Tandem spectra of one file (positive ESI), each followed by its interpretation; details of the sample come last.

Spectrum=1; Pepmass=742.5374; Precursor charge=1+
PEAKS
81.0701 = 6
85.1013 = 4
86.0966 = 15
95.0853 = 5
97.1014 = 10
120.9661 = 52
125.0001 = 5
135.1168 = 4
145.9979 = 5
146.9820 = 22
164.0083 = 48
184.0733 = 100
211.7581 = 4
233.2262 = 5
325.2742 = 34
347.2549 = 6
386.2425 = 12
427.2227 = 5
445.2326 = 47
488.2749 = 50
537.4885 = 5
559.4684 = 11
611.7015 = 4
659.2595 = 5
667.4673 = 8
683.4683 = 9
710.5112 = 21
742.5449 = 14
Ion formula probably C39H78NNaO8P+. Class: Glycerophospholipids. Elutes at 8.3 min.
Assigned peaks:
81.0701 C6H9+
85.1013 C6H13+
86.0966 C5H12N+
95.0853 C7H11+
97.1014 C7H13+
145.9979 C2H6NNaO3P+
146.9820 C2H5NaO4P+
164.0083 C2H8NNaO4P+
233.2262 C17H29+
325.2742 C20H37O3+
347.2549 C20H36NaO3+
386.2425 C18H38NNaO4P+
427.2227 C20H37NaO6P+
445.2326 C20H39NaO7P+
488.2749 C22H44NNaO7P+
559.4684 C34H64NaO4+ loss of C5H14NO4P
667.4673 C36H69NaO7P+ loss of C3H9NO
710.5112 C38H74NNaO7P+ loss of CH4O

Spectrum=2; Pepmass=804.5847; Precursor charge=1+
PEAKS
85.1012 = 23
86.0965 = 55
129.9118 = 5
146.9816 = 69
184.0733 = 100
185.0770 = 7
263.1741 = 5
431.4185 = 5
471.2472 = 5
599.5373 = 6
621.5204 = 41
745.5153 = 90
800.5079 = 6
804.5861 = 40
Low-mass fragments fit 86.0965 C5H12N+, 85.1012 C6H13+. Elutes at 8.3 min.

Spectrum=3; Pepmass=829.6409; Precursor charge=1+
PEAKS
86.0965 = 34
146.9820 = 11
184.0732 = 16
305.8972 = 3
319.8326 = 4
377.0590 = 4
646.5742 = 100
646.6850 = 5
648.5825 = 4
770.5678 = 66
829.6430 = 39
Ion formula C44H91N2NaO8P+; adduct and structure open. Class: Sphingolipids. Elutes at 8.3 min.
Assigned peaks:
86.0965 C5H12N+
146.9820 C2H5NaO4P+
770.5678 C41H82NNaO8P+ loss of C3H9N
829.6430 precursor

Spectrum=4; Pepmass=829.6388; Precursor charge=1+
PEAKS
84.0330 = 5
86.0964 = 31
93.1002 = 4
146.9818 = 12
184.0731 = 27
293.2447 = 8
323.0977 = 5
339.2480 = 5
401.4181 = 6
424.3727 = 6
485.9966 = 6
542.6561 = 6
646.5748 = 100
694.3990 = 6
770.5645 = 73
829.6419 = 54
Ion formula C44H91N2NaO8P+; adduct and structure open. Class: Sphingolipids. Elutes at 8.4 min.
Assigned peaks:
86.0964 C5H12N+
146.9818 C2H5NaO4P+
770.5645 C41H82NNaO8P+ loss of C3H9N
829.6419 precursor

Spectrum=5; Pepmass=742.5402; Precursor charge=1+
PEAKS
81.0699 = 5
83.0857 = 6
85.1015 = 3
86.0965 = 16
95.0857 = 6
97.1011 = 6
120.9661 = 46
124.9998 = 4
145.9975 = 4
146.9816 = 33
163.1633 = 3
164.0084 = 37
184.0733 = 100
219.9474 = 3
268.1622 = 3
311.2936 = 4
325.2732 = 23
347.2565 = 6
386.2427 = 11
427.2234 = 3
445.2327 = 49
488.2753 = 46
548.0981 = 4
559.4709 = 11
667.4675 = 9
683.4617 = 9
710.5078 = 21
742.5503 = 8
Ion formula probably C39H78NNaO8P+. Class: Glycerophospholipids. Elutes at 8.4 min.
Assigned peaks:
81.0699 C6H9+
83.0857 C6H11+
86.0965 C5H12N+
95.0857 C7H11+
97.1011 C7H13+
146.9816 C2H5NaO4P+
164.0084 C2H8NNaO4P+
311.2936 C20H39O2+
386.2427 C18H38NNaO4P+
445.2327 C20H39NaO7P+
488.2753 C22H44NNaO7P+
667.4675 C36H69NaO7P+ loss of C3H9NO
683.4617 C36H69NaO8P+ loss of C3H9N
710.5078 C38H74NNaO7P+ loss of CH4O

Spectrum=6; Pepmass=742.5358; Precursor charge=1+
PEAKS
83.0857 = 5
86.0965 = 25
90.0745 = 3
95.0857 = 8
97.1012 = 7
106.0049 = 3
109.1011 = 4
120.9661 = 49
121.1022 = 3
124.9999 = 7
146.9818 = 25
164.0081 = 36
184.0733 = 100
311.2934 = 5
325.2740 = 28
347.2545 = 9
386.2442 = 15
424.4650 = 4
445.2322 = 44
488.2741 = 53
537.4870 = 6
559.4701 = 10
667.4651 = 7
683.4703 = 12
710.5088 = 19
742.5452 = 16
Ion formula probably C39H78NNaO8P+. Class: Glycerophospholipids. Elutes at 8.4 min.
Assigned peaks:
83.0857 C6H11+
86.0965 C5H12N+
95.0857 C7H11+
97.1012 C7H13+
146.9818 C2H5NaO4P+
164.0081 C2H8NNaO4P+
311.2934 C20H39O2+
325.2740 C20H37O3+
347.2545 C20H36NaO3+
445.2322 C20H39NaO7P+
488.2741 C22H44NNaO7P+
667.4651 C36H69NaO7P+ loss of C3H9NO
710.5088 C38H74NNaO7P+ loss of CH4O

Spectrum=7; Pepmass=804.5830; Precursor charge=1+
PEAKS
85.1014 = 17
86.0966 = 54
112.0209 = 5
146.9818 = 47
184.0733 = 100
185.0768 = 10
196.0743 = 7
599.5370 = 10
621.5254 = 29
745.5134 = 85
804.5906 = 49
Low-mass fragments fit 86.0966 C5H12N+, 85.1014 C6H13+. Elutes at 8.4 min.

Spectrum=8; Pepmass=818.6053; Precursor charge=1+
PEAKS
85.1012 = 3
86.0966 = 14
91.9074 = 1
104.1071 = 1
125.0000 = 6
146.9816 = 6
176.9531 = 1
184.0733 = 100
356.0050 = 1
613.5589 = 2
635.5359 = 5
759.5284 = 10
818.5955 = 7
Ion C48H85NO7P+, likely [M+H]+ of C48H84NO7P; structure open. Class: Glycerophospholipids. Elutes at 8.5 min.
Assigned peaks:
86.0966 C5H12N+
125.0000 C2H6O4P+
184.0733 C5H15NO4P+
759.5284 C45H76O7P+ loss of C3H9N

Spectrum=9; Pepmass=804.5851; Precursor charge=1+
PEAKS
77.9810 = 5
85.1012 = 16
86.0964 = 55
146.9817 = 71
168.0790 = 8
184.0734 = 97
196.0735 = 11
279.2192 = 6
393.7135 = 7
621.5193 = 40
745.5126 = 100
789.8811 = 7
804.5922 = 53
Neutral losses: C3H9N to 745.5126. Low-mass fragments fit 86.0964 C5H12N+, 85.1012 C6H13+. Elutes at 8.5 min.

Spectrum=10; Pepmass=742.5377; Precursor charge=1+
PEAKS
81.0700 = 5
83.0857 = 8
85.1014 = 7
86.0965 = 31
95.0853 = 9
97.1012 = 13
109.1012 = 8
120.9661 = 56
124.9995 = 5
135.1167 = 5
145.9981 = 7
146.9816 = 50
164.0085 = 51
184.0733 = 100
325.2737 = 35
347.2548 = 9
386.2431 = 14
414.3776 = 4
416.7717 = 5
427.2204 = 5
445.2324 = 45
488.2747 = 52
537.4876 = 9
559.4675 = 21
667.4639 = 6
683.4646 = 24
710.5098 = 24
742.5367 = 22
Ion formula probably C39H78NNaO8P+. Class: Glycerophospholipids. Elutes at 8.5 min.
Assigned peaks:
81.0700 C6H9+
83.0857 C6H11+
85.1014 C6H13+
86.0965 C5H12N+
95.0853 C7H11+
97.1012 C7H13+
109.1012 C8H13+
135.1167 C10H15+
145.9981 C2H6NNaO3P+
146.9816 C2H5NaO4P+
164.0085 C2H8NNaO4P+
325.2737 C20H37O3+
347.2548 C20H36NaO3+
427.2204 C20H37NaO6P+
445.2324 C20H39NaO7P+
488.2747 C22H44NNaO7P+
667.4639 C36H69NaO7P+ loss of C3H9NO
683.4646 C36H69NaO8P+ loss of C3H9N
710.5098 C38H74NNaO7P+ loss of CH4O
742.5367 precursor

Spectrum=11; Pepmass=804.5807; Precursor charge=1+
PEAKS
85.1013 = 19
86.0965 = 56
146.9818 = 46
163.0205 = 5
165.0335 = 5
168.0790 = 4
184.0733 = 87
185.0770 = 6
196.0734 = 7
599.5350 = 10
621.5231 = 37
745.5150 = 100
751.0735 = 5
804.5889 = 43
Low-mass fragments fit 86.0965 C5H12N+, 85.1013 C6H13+. Elutes at 8.5 min.

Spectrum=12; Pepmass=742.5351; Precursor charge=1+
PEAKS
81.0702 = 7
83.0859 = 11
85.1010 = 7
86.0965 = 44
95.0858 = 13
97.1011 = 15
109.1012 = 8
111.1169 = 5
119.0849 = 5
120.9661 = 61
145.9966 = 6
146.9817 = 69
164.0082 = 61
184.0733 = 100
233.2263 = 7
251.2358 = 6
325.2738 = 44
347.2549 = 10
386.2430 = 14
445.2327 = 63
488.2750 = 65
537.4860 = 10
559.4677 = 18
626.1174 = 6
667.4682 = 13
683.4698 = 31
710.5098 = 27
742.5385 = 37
Ion formula probably C39H78NNaO8P+. Class: Glycerophospholipids. Elutes at 8.6 min.
Assigned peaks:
81.0702 C6H9+
83.0859 C6H11+
85.1010 C6H13+
86.0965 C5H12N+
95.0858 C7H11+
97.1011 C7H13+
109.1012 C8H13+
111.1169 C8H15+
119.0849 C9H11+
146.9817 C2H5NaO4P+
164.0082 C2H8NNaO4P+
233.2263 C17H29+
325.2738 C20H37O3+
347.2549 C20H36NaO3+
445.2327 C20H39NaO7P+
488.2750 C22H44NNaO7P+
559.4677 C34H64NaO4+ loss of C5H14NO4P
667.4682 C36H69NaO7P+ loss of C3H9NO
710.5098 C38H74NNaO7P+ loss of CH4O
742.5385 precursor

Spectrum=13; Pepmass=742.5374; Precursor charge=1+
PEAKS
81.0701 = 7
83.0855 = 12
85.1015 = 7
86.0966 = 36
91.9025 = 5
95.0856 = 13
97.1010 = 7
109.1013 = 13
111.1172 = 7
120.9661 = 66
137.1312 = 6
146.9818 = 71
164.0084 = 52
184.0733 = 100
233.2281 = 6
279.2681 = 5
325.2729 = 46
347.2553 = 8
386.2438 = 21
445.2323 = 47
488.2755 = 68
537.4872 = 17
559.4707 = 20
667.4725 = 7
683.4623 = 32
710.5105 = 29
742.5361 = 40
Ion formula probably C39H78NNaO8P+. Class: Glycerophospholipids. Elutes at 8.6 min.
Assigned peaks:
81.0701 C6H9+
83.0855 C6H11+
85.1015 C6H13+
86.0966 C5H12N+
95.0856 C7H11+
97.1010 C7H13+
109.1013 C8H13+
111.1172 C8H15+
146.9818 C2H5NaO4P+
164.0084 C2H8NNaO4P+
279.2681 C19H35O+
347.2553 C20H36NaO3+
445.2323 C20H39NaO7P+
488.2755 C22H44NNaO7P+
683.4623 C36H69NaO8P+ loss of C3H9N
710.5105 C38H74NNaO7P+ loss of CH4O
742.5361 precursor

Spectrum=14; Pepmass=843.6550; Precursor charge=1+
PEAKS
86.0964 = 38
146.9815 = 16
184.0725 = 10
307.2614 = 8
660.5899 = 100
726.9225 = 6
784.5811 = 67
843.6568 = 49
Ion formula probably C45H93N2NaO8P+. This spectrum alone may not be enough to confirm it. Elutes at 8.6 min.
Assigned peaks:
86.0964 C5H12N+
146.9815 C2H5NaO4P+
784.5811 C42H84NNaO8P+ loss of C3H9N
843.6568 precursor

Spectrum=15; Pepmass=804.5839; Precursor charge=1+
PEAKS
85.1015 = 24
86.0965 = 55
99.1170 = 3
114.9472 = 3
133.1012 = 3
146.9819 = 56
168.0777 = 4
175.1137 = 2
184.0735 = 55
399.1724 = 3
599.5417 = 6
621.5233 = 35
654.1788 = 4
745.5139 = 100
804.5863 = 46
Low-mass fragments fit 86.0965 C5H12N+, 85.1015 C6H13+. Elutes at 8.7 min.

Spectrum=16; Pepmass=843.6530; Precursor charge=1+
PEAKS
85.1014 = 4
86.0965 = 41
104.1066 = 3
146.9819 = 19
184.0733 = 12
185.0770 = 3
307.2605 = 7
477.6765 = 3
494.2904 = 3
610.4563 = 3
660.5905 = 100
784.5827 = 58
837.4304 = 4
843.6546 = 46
Neutral losses: C3H9N to 784.5827. Low-mass fragments fit 86.0965 C5H12N+. Elutes at 8.7 min.

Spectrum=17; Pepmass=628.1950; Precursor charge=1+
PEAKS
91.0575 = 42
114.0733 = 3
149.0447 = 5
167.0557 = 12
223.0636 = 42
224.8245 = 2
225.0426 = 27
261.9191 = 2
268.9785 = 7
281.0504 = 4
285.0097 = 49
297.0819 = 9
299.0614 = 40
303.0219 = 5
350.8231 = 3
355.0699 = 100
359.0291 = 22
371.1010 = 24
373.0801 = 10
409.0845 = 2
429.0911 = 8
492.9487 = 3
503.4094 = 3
Reads as siloxane background ion. Elutes at 8.8 min.

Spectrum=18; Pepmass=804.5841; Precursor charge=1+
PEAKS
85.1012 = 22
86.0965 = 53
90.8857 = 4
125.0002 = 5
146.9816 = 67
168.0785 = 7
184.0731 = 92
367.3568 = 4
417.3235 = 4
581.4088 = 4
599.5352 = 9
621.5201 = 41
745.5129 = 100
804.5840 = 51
Neutral losses: C3H9N to 745.5129. Low-mass fragments fit 86.0965 C5H12N+, 85.1012 C6H13+. Elutes at 8.8 min.

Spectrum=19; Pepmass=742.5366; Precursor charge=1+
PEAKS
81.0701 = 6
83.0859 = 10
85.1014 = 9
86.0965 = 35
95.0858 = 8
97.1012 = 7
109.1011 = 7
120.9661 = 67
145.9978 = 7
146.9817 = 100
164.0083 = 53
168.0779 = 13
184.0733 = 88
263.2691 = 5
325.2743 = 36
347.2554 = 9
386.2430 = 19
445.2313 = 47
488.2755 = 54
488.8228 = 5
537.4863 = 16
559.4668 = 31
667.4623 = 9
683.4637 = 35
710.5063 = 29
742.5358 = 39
A weak lead: PC 31:0, C39H78NO8P, [M+Na]+. Elutes at 8.8 min.
Assigned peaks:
81.0701 C6H9+
83.0859 C6H11+
85.1014 C6H13+
86.0965 C5H12N+
95.0858 C7H11+
97.1012 C7H13+
109.1011 C8H13+
145.9978 C2H6NNaO3P+
146.9817 C2H5NaO4P+
164.0083 C2H8NNaO4P+
325.2743 C20H37O3+
347.2554 C20H36NaO3+
445.2313 C20H39NaO7P+
488.2755 C22H44NNaO7P+
683.4637 C36H69NaO8P+ loss of C3H9N
710.5063 C38H74NNaO7P+ loss of CH4O
742.5358 precursor

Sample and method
Organism or sample type: Tunicata
Acquired on: 6545 Q-TOF LC/MS
Study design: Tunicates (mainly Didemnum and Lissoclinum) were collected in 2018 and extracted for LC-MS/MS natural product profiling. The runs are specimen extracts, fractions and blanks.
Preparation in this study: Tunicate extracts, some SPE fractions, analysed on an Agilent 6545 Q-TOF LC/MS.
Material: tunicate
Method: Agilent 6545 Q-TOF LC/MS
Title: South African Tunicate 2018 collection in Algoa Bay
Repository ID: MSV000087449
